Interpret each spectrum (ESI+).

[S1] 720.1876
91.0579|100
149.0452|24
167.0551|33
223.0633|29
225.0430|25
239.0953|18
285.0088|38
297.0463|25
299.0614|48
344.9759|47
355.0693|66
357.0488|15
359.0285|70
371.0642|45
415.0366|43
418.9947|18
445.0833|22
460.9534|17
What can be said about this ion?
Likely siloxane background ion. (p = 0.95). Eluted at 11.1 min.

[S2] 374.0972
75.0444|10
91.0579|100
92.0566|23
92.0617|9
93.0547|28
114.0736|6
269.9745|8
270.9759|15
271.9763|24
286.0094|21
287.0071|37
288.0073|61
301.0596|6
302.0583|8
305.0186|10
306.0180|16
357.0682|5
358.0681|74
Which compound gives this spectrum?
Low-mass fragments fit 93.0547 C3H9O3+, 75.0444 C3H7O2+. Eluted at 11.2 min.

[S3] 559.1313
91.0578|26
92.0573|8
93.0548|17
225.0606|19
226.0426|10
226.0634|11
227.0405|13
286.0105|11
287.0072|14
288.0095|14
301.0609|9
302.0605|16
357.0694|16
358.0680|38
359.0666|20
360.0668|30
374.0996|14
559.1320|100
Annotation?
Low-mass fragments fit 93.0548 C3H9O3+. Eluted at 11.2 min.

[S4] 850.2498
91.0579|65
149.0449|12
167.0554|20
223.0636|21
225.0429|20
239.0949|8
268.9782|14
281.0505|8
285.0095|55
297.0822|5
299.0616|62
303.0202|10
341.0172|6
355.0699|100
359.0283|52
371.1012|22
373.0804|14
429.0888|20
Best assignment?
Likely siloxane background ion. (p = 0.95). Eluted at 11.3 min.

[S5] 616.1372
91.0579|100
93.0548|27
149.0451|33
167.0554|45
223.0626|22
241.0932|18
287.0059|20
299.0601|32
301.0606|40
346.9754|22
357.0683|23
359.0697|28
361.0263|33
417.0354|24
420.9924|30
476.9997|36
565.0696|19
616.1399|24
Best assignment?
Low-mass fragments fit 149.0451 C5H9O5+, 93.0548 C3H9O3+. Eluted at 11.4 min.

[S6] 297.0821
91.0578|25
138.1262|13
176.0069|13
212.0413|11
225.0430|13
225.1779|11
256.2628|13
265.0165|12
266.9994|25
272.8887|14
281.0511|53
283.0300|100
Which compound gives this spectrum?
Likely iron adduct ion: FeC10H25O4S+. (p = 0.68). Eluted at 11.5 min.

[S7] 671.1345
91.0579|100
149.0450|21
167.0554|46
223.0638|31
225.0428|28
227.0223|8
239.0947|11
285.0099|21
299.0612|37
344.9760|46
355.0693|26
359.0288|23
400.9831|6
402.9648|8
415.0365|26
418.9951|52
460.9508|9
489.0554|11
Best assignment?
Likely siloxane background ion. (p = 0.95). Eluted at 11.5 min.

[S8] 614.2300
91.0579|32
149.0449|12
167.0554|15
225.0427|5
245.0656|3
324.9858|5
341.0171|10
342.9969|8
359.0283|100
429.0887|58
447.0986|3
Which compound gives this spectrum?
Likely siloxane background ion. (p = 0.95). Eluted at 11.6 min.

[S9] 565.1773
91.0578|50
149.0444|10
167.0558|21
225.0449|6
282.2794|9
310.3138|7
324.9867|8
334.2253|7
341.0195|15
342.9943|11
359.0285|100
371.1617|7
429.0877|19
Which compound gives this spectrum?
Likely siloxane background ion. (p = 0.95). Eluted at 11.6 min.

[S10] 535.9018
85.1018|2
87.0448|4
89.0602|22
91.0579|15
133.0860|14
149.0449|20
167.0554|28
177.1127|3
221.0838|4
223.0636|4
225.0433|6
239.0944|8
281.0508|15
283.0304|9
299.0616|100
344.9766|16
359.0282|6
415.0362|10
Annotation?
Low-mass fragments fit 149.0449 C5H9O5+, 133.0860 C6H13O3+, 89.0602 C4H9O2+. Possible markers: 89.0602 (polyethylene glycol unit). Eluted at 11.6 min.

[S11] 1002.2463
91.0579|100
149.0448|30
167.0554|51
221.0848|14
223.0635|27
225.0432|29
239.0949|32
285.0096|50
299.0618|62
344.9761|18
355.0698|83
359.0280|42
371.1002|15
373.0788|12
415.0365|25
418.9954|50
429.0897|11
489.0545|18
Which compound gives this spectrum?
Likely siloxane background ion. (p = 0.95). Eluted at 11.8 min.

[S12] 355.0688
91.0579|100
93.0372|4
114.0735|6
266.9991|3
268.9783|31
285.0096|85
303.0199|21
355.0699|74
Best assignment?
Likely siloxane background ion. (p = 0.95). Eluted at 11.8 min.

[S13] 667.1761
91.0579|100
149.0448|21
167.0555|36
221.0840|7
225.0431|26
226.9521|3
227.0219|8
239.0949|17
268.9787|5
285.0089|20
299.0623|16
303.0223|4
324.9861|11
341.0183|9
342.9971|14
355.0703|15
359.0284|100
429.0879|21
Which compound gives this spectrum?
Likely siloxane background ion. (p = 0.95). Eluted at 11.9 min.

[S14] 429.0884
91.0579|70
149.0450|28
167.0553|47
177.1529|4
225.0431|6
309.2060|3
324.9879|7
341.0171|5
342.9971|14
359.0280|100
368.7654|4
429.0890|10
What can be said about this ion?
Likely siloxane background ion. (p = 0.95). Eluted at 11.9 min.

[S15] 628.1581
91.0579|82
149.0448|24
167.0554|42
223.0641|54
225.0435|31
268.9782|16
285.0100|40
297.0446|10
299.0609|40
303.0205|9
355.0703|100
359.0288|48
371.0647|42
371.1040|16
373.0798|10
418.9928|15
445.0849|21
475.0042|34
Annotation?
Likely siloxane background ion. (p = 0.95). Eluted at 12.0 min.

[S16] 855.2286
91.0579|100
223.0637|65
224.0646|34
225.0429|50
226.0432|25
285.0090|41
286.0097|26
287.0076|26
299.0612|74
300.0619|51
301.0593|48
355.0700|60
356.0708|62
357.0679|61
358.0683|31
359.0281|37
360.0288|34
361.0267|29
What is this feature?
Likely siloxane background ion. (p = 0.95). Eluted at 12.0 min.

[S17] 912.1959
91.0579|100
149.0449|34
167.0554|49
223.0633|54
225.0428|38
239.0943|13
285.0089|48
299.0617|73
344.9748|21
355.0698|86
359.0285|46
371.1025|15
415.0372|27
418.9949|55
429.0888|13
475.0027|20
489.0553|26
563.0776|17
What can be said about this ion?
Likely siloxane background ion. (p = 0.95). Eluted at 12.0 min.

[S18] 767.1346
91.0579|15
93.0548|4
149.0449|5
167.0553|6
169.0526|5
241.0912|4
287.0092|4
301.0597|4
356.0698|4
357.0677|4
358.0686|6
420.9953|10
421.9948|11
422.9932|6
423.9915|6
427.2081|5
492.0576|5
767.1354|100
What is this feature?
Low-mass fragments fit 149.0449 C5H9O5+, 93.0548 C3H9O3+. Eluted at 12.0 min.

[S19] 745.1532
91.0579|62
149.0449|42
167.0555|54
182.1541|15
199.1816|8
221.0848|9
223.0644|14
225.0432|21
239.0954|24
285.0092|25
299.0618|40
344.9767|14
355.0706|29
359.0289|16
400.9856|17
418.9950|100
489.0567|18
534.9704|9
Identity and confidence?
Likely siloxane background ion. (p = 0.95). Eluted at 12.1 min.

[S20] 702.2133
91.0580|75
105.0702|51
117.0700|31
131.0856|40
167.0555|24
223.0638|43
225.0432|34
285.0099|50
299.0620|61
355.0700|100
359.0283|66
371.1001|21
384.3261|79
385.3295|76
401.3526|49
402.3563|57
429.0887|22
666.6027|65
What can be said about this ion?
Likely siloxane background ion. This scan alone may not settle the call. (p = 0.93). Eluted at 12.1 min.

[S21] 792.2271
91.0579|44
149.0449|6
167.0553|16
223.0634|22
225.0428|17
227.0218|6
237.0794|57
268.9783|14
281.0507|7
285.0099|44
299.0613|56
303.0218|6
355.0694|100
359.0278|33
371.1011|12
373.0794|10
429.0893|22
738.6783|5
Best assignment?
Likely siloxane background ion. (p = 0.95). Eluted at 12.1 min.

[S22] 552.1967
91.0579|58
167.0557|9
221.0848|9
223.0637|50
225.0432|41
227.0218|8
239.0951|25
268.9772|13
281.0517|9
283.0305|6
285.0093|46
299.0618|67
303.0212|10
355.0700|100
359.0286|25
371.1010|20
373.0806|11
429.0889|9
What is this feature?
Likely siloxane background ion. (p = 0.95). Eluted at 12.2 min.

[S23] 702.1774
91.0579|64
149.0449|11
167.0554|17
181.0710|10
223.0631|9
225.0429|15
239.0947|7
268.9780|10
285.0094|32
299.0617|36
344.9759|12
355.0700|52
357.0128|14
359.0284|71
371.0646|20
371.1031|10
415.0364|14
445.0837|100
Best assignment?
Likely siloxane background ion. (p = 0.95). Eluted at 12.3 min.

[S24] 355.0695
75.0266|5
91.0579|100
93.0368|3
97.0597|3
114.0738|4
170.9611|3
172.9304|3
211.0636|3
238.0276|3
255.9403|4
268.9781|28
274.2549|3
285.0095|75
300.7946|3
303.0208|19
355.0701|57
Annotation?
Likely siloxane background ion. (p = 0.95). Eluted at 12.4 min.

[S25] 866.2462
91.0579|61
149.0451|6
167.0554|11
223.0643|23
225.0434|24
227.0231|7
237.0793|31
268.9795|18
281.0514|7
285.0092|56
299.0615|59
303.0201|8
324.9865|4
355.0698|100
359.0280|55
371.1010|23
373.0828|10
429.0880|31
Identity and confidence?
Likely siloxane background ion. (p = 0.95). Eluted at 12.6 min.

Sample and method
Source given for the study: environmental samples
Acquired on: Q Exactive
Material: seawater dissolved organic matter
Depth (m): 15
Extract: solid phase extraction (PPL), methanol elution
Setting: nearshore
Method: C18 reverse phase, Q Exactive
Title: DOM samples from Aruba 2019
